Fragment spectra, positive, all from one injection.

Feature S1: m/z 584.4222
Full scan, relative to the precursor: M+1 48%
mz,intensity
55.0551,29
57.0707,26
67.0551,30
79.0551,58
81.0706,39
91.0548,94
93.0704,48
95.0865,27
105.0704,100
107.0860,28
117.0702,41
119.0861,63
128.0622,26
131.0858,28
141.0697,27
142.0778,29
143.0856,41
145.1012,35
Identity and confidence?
By mass alone: 131.0858 C10H11+, 119.0861 C9H11+, 117.0702 C9H9+, 107.0860 C8H11+, 105.0704 C8H9+, 95.0865 C7H11+, 93.0704 C7H9+, 91.0548 C7H7+, 81.0706 C6H9+, 79.0551 C6H7+, 67.0551 C5H7+. Possible markers: 91.0548 (benzyl or tropylium). RT 12.6 min. Energy setting: 60.

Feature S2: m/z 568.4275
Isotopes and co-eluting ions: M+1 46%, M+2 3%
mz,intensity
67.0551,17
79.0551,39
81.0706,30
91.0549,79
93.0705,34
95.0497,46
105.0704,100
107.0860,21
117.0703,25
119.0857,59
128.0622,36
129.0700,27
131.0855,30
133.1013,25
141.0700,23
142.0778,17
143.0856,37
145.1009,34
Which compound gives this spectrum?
By mass alone: 119.0857 C9H11+, 117.0703 C9H9+, 107.0860 C8H11+, 105.0704 C8H9+, 95.0497 C6H7O+, 93.0705 C7H9+, 91.0549 C7H7+, 81.0706 C6H9+, 79.0551 C6H7+, 67.0551 C5H7+. Possible markers: 91.0549 (benzyl or tropylium). RT 12.6 min. Energy setting: 60.

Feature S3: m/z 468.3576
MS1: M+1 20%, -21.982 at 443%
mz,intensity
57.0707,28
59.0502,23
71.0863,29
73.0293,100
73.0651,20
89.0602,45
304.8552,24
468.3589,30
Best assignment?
By mass alone: 89.0602 C4H9O2+, 73.0651 C4H9O+, 71.0863 C5H11+. Possible markers: 89.0602 (polyethylene glycol unit). RT 12.7 min. Energy setting: 60.

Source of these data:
Instrument: Thermo Q Exactive Orbitrap
Preparation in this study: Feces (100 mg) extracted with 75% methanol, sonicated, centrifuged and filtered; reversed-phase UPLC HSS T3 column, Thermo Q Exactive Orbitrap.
Sample metadata: run type: pooled QC; duration: 2 weeks; material: Feces; chromatography: Reversed phase; ACQUITY UPLC HSS T3 (100 x 2.1mm, 1.8um)
Dataset: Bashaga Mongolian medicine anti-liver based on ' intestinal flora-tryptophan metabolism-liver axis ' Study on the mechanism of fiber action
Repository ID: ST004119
